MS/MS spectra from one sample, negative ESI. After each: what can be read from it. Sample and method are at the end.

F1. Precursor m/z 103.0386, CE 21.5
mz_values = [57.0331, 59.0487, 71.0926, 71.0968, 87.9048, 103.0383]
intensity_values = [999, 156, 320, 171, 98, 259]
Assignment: Losses from the precursor: CO2 to 59.0487, CH2O2 to 57.0331. RT = 1314 s

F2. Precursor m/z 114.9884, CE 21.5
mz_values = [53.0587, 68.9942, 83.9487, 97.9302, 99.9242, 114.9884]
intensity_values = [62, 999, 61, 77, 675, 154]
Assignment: Likely inorganic or metal-containing ion. This scan alone may not settle the call. Estimated probability 0.78. The spectrum may be mixed. RT = 1314 s

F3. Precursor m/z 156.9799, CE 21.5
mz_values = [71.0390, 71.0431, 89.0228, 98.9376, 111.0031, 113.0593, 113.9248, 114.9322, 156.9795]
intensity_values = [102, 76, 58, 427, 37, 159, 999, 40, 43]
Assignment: Likely inorganic or metal-containing ion. Estimated probability 0.80. RT = 1315 s

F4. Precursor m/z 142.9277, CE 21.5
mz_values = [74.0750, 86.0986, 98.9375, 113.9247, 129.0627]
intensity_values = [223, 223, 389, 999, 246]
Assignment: Likely inorganic or metal-containing ion. This scan alone may not settle the call. Estimated probability 0.78. RT = 1315 s

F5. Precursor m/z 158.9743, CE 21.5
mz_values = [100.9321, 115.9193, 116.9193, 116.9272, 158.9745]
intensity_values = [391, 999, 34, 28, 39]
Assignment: Likely inorganic or metal-containing ion. Estimated probability 0.80. RT = 1316 s

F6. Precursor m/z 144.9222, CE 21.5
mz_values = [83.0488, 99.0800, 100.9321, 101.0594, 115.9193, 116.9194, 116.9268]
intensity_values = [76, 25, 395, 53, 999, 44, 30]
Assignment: Likely inorganic or metal-containing ion. Estimated probability 0.80. RT = 1317 s

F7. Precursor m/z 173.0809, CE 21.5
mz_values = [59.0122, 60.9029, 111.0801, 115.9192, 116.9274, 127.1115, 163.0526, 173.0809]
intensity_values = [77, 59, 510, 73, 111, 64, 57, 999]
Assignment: Likely inorganic or metal-containing ion. This scan alone may not settle the call. Estimated probability 0.78. RT = 1315 s

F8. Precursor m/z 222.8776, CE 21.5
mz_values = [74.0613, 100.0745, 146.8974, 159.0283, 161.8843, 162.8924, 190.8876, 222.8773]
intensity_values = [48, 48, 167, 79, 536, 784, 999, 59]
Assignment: Likely inorganic or metal-containing ion. Estimated probability 0.80. RT = 1317 s

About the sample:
Species: Solanum lycopersicum
MS platform: Thermo Q Exactive Plus Orbitrap
Extract: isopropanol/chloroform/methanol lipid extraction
Treatment: control (no waterlogging)
Strain: Moneymaker
Material: roots
Method: C30 reversed phase, negative mode
Sample: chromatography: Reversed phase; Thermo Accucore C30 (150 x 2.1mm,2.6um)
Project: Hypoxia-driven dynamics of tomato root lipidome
